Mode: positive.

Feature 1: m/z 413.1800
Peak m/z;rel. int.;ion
81.0701;4;C6H9+
93.0699;3;C7H9+
95.0857;4;C7H11+
107.0856;3;C8H11+
109.0648;3;C7H9O+
119.0856;3;C9H11+
133.1016;5;C10H13+
145.1010;3;C11H13+
195.0630;3;C8H12NaO4+
209.0789;14;C9H14NaO4+
213.0738;22;C8H14NaO5+
223.0947;25;C10H16NaO4+
227.0893;11;C9H16NaO5+
299.1090;7;
309.1309;41;C14H22NaO6+
310.2740;3;
313.1242;11;
413.1786;100;precursor
Result: C18H30NaO9+; most likely C18H30O9 as [M+Na]+. No structure assigned. Estimated probability 0.87. Elutes at 8.2 min.

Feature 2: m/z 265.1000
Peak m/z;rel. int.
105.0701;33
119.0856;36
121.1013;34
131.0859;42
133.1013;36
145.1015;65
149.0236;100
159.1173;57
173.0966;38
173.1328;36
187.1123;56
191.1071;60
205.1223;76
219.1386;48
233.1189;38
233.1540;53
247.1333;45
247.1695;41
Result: By mass alone: 173.1328 C13H17+, 159.1173 C12H15+, 145.1015 C11H13+, 133.1013 C10H13+, 131.0859 C10H11+, 121.1013 C9H13+, 119.0856 C9H11+, 105.0701 C8H9+. Elutes at 8.3 min.

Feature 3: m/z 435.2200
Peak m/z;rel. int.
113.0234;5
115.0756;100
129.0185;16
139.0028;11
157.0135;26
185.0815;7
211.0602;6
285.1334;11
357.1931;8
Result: By mass alone: 157.0135 C6H5O5+, 129.0185 C5H5O4+, 115.0756 C6H11O2+, 113.0234 C5H5O3+. Elutes at 8.3 min.

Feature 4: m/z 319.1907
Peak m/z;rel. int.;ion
81.0701;27;C6H9+
93.0700;23;C7H9+
95.0856;21;C7H11+
121.1010;23;C9H13+
133.1014;20;C10H13+
145.0416;90;
145.1013;50;C11H13+
157.1013;21;C12H13+
163.1122;40;C11H15O+
171.1168;21;C13H15+
199.1121;21;C14H15O+
227.1433;20;C16H19O+ (C3H8O3 lost)
259.1696;21;C17H23O2+ (C2H4O2 lost)
283.1696;23;C19H23O2+ (2 H2O lost)
287.1286;19;
287.1648;25;C18H23O3+ (CH4O lost)
301.1798;76;C19H25O3+ (H2O lost)
319.1904;100;precursor
Result: Composition C19H27O4+; not identified further. Estimated probability 1.00. Elutes at 8.3 min.

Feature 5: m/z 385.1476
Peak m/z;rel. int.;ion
95.0490;4;C6H7O+
95.0856;4;C7H11+
101.0600;20;C5H9O2+
107.0857;5;C8H11+
109.0651;3;C7H9O+
109.1012;4;C8H13+
119.0855;5;C9H11+
123.0803;4;C8H11O+
133.1011;4;C10H13+
145.1014;4;C11H13+
161.0962;4;C11H13O+
173.0962;3;C12H13O+
187.1116;3;C13H15O+
215.1074;4;C14H15O2+
239.0887;3;C10H16NaO5+
285.0946;73;C11H18NaO7+
329.0844;4;C12H18NaO9+ (C4H8 lost)
385.1483;100;precursor
Result: C16H26NaO9+; most likely C16H26O9 as [M+Na]+. No structure assigned. Likely class: Carboxylic acids and derivatives. A better scan would help confirm this. Estimated probability 0.84. Elutes at 8.4 min.

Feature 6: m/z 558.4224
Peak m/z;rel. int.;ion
115.0756;12;C6H11O2+
117.0912;100;C6H13O2+
175.1332;46;C9H19O3+
233.1752;14;C12H25O4+
447.3470;8;
Result: [M+NH4]+ of C27H56O10; best candidate, uncertain: PPG (9), CC(O)COC(C)COC(C)COC(C)COC(C)COC(C)COC(C)COC(C)COC(C)CO. Likely class: Organooxygen compounds. Estimated probability 0.67. Elutes at 8.4 min.
Ranked candidates for C27H56O10 [M+NH4]+: PPG (9), CC(O)COC(C)COC(C)COC(C)COC(C)COC(C)COC(C)COC(C)COC(C)CO 0.67; not listed 0.33

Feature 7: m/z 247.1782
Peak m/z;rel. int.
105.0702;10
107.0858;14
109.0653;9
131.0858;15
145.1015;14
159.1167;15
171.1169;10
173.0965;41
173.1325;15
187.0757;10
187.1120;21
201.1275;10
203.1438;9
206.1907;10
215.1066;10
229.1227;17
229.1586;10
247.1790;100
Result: Composition C13H24N2NaO+; not identified further. Another ion of the same compound would help confirm this. Elutes at 8.5 min.

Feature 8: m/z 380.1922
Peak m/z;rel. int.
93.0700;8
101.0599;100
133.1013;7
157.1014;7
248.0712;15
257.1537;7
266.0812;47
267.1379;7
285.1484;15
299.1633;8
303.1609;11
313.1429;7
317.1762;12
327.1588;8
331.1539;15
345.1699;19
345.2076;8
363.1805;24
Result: Composition C16H30NO9+; not identified further. A better scan would help confirm this. Some main peaks are unassigned, so the spectrum may be mixed. Elutes at 8.5 min.

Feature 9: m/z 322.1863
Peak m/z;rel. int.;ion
129.0183;100;C5H5O4+
139.0027;11;
147.0290;7;C5H7O5+
157.0134;24;C6H5O5+
185.0811;71;
203.0916;9;C9H15O5+
259.1540;7;C13H23O5+ (CH5NO2 lost)
Result: [M+NH4]+ of C14H24O7; a weak lead is 1,3-Dibutyl citrate, CCCCOC(=O)CC(O)(CC(=O)OCCCC)C(=O)O or something close to it. Likely class: Carboxylic acids and derivatives. Estimated probability 0.51. Elutes at 8.6 min.
Ranked candidates for C14H24O7 [M+NH4]+: 1,3-Dibutyl citrate, CCCCOC(=O)CC(O)(CC(=O)OCCCC)C(=O)O 0.28; 5-butoxy-3-butoxycarbonyl-3-hydroxy-5-oxopentanoic acid, CCCCOC(=O)CC(O)(CC(=O)O)C(=O)OCCCC 0.09; not listed 0.63

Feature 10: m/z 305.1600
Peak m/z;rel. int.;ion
113.0599;100;C6H9O2+
114.0632;70;
129.0184;23;C5H5O4+
185.0811;9;C9H13O4+
Result: [M+H]+ of C14H24O7; a weak lead is 1,3-Dibutyl citrate, CCCCOC(=O)CC(O)(CC(=O)OCCCC)C(=O)O or something close to it. Likely class: Carboxylic acids and derivatives. Estimated probability 0.51. Elutes at 8.6 min.
Ranked candidates for C14H24O7 [M+H]+: 5-butoxy-3-butoxycarbonyl-3-hydroxy-5-oxopentanoic acid, CCCCOC(=O)CC(O)(CC(=O)O)C(=O)OCCCC 0.18; 1,3-Dibutyl citrate, CCCCOC(=O)CC(O)(CC(=O)OCCCC)C(=O)O 0.10; CCCCOC(=O)CC(O)(CC(=O)OCC)C(=O)OCC 0.08; not listed 0.64

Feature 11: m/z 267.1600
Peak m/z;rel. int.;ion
81.0702;9;C6H9+
95.0857;10;C7H11+
105.0700;9;C8H9+
107.0857;16;C8H11+
109.1014;11;C8H13+
119.0857;13;C9H11+
123.0442;100;C7H7O2+
133.1013;11;C10H13+
147.0806;17;C10H11O+
161.1328;38;C12H17+
171.1171;15;C13H15+ (C2H8O4 lost)
189.1277;38;C13H17O+ (C2H6O3 lost)
199.1121;9;C14H15O+ (CH8O3 lost)
207.1383;19;C13H19O2+ (C2H4O2 lost)
217.1228;12;C14H17O2+ (CH6O2 lost)
235.1332;39;C14H19O3+ (CH4O lost)
253.1438;87;C14H21O4+ (CH2 lost)
267.1588;11;precursor
Result: C15H23O4+; most likely C15H22O4 as [M+H]+. No structure assigned. Estimated probability 0.88. Elutes at 8.7 min.

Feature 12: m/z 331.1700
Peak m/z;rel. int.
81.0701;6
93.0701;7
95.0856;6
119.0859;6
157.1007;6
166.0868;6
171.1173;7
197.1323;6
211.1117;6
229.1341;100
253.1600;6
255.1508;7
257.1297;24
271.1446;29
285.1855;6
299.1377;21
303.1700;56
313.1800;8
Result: By mass alone: 171.1173 C13H15+, 166.0868 C9H12NO2+, 119.0859 C9H11+, 95.0856 C7H11+, 93.0701 C7H9+, 81.0701 C6H9+. Elutes at 8.7 min.

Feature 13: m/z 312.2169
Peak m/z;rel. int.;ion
81.0703;48;C6H9+
90.0552;100;C3H8NO2+
93.0700;39;C7H9+
95.0858;58;C7H11+
107.0857;71;C8H11+
109.1014;48;C8H13+
119.0855;44;C9H11+
121.1012;73;C9H13+
125.0967;61;C8H13O+
147.1173;44;C11H15+
184.1337;50;C10H18NO2+
187.1481;48;C14H19+
203.1278;41;C10H19O4+
263.1647;53;C16H23O3+ (CH7NO lost)
271.0853;93;
277.2169;55;
289.0959;60;
295.1913;44;C17H27O4+ (NH3 lost)
Result: Ion formula probably C17H30NO4+. Estimated probability 0.81. Elutes at 8.8 min.

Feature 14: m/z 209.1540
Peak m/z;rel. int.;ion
81.0702;6;C6H9+
84.9599;19;
93.0701;8;C7H9+
95.0857;6;C7H11+
107.0856;13;C8H11+
109.1013;6;C8H13+
121.1012;10;C9H13+ (C4H8O2 lost)
125.0962;5;C8H13O+ (C5H8O lost)
133.1013;7;C10H13+ (C3H8O2 lost)
135.0806;10;C9H11O+ (C4H10O lost)
135.1172;9;C10H15+ (C3H6O2 lost)
143.9971;5;
149.0965;8;C10H13O+ (C3H8O lost)
149.1328;13;C11H17+ (C2H4O2 lost)
153.0912;13;C9H13O2+ (C4H8 lost)
173.1329;6;C13H17+ (2 H2O lost)
191.1436;11;C13H19O+ (H2O lost)
209.1539;100;precursor
Result: Composition C13H21O2+; not identified further. Estimated probability 1.00. Elutes at 8.8 min.

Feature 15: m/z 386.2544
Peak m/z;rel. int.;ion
87.0442;34;C4H7O2+
121.0650;32;C8H9O+
163.0756;11;C10H11O2+
177.1277;50;C12H17O+
207.1019;100;C12H15O3+
263.1644;20;
313.1645;15;C16H25O6+ (C4H11N lost)
Result: Likely Cc1cc(CCC(=O)OCCOCCOCCO)cc(C(C)(C)C)c1O (C20H32O6, [M+NH4]+). Likely class: Benzene and substituted derivatives. Estimated probability 0.80. Elutes at 8.8 min.
Ranked candidates for C20H32O6 [M+NH4]+: Cc1cc(CCC(=O)OCCOCCOCCO)cc(C(C)(C)C)c1O 0.80; not listed 0.20

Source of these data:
Source given for the study: environmental samples
MS platform: Q Exactive
Preparation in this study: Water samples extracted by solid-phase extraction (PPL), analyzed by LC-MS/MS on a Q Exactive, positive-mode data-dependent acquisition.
Setting: coral reef, Moorea
Material: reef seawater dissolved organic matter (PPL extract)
Extract: solid-phase extraction (PPL)
Project: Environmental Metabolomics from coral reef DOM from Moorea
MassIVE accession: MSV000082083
